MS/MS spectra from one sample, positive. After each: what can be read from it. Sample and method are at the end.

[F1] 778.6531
193.0174 5
221.0472 20
461.2912 6
473.3280 31
713.5721 4
725.6049 10 C47H81O5+
743.6193 100 C47H83O6+
761.6307 9 C47H85O7+
778.6542 78 C47H88NO7+ precursor
Interpretation: Ion formula probably C47H88NO7+. This spectrum alone may not be enough to confirm it. Confidence 0.52. Retention time: 9.0 min.

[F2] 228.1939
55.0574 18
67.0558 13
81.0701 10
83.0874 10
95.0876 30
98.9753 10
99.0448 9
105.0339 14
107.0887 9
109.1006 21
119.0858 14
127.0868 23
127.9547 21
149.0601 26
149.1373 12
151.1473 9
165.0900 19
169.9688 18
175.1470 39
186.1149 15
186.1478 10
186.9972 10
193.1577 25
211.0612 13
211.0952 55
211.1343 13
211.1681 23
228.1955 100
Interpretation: Ion formula probably C13H26NO2+. This spectrum alone may not be enough to confirm it. Retention time: 18.3 min.

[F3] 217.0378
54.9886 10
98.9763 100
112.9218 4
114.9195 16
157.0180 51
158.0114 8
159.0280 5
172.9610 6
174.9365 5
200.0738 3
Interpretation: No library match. Formula candidates: C5H15O5P2+ (38% of fragment height). Precursor loses C2H4O2 to 157.0180. Retention time: 18.6 min.

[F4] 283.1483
96.9512 9
101.0103 4
101.9514 4
102.9696 46
114.9617 100 H4O3PS+
162.9511 3
162.9886 21
163.0076 5
163.0236 18
163.0397 4
171.0229 35 C4H12O3PS+
178.9984 3
181.0197 4
181.0633 6
203.0749 6
222.9696 7
223.0429 4
223.0816 11
223.1076 8
227.0867 26 C8H20O3PS+
265.2250 3
283.1500 46 C12H28O3PS+ precursor
Interpretation: Ion formula probably C12H28O3PS+. Class: Organic phosphoric acids and derivatives. Confidence 0.63. Retention time: 5.3 min.

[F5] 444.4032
121.1036 6
133.0879 4
139.1127 16
149.0942 3
165.0877 4
185.1167 97 C10H17O3+
203.1263 5 C10H19O4+
209.1191 3
297.2417 14
315.1824 23
315.2550 12
427.3059 34
427.3773 100 C26H51O4+
444.4002 20 C26H54NO4+ precursor
Interpretation: C26H54NO4+; most likely C26H50O4 as [M+NH4]+. No structure assigned. A better scan would help confirm this. Confidence 0.91. Retention time: 6.1 min.
Possible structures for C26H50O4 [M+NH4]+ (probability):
  Dioctyl sebacate, CCCCCCCCOC(=O)CCCCCCCCC(=O)OCCCCCCCC: 30%
  bis(6-methylheptyl) decanedioate, CC(C)CCCCCOC(=O)CCCCCCCCC(=O)OCCCCCC(C)C: 6%
  other: 64%

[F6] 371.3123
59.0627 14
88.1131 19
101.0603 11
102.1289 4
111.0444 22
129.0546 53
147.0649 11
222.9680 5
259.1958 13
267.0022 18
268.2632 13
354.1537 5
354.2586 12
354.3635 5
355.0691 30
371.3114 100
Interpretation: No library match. Formula: undetermined. Low-mass fragments fit 129.0546 C6H9O3+, 111.0444 C6H7O2+, 101.0603 C5H9O2+. Retention time: 14.4 min.

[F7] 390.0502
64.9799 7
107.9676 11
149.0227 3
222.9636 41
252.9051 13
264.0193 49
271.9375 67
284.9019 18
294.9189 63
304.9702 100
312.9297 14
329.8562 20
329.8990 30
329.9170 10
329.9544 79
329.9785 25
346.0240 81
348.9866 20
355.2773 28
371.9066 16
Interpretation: Likely inorganic or metal-containing ion. Confidence 0.65. Retention time: 15.7 min.

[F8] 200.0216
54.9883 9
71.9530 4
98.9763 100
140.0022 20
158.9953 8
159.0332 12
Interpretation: Likely calcium adduct ion: CaC6H10NO4+. Confidence 0.80. Retention time: 14.5 min.

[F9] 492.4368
100.1127 5
102.1282 100
107.0490 5 C7H7O+
149.0591 7 C9H9O2+
167.0690 3
251.0453 5
307.1078 6
363.1706 15
419.2305 10
419.3495 12 C27H47O3+
475.2947 19
475.4117 9 C31H55O3+
Interpretation: Ion formula probably C31H58NO3+. Confidence 0.59. Retention time: 7.0 min.

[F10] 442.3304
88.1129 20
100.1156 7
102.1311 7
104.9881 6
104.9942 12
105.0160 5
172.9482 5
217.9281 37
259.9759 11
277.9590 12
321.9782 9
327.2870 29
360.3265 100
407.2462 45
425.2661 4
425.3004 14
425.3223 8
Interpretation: Ion formula probably C28H44NO3+. Retention time: 4.6 min.

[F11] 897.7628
597.4705 5 C38H63NO4+•
597.5051 2 C36H69O6+
598.4678 2
598.4833 3 C38H64NO4+
599.4985 16 C34H67N2O6+
600.5049 27
601.5024 3
602.5174 3
602.5430 2
793.7744 2
862.7357 3
880.7521 22
894.8491 2
897.7664 100 C56H101N2O6+ precursor
Interpretation: Ion formula probably C56H101N2O6+. This ion alone may not settle the call. Confidence 0.74. Retention time: 10.1 min.

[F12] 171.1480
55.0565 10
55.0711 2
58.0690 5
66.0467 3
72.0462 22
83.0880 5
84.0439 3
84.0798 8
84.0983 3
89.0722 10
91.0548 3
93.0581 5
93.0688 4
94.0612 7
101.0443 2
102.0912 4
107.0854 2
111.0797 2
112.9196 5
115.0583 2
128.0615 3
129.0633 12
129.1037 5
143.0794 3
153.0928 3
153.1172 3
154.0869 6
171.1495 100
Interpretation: C9H19N2O+; most likely C9H18N2O as [M+H]+. No structure assigned. Retention time: 18.2 min.

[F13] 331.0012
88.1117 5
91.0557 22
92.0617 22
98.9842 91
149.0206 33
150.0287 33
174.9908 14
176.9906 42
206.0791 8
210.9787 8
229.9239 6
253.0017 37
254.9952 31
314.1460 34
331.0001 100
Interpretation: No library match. Formula: undetermined. Low-mass fragments fit 88.1117 C5H14N+. Retention time: 7.5 min.

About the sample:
Species named by the depositors: Homo sapiens
Study: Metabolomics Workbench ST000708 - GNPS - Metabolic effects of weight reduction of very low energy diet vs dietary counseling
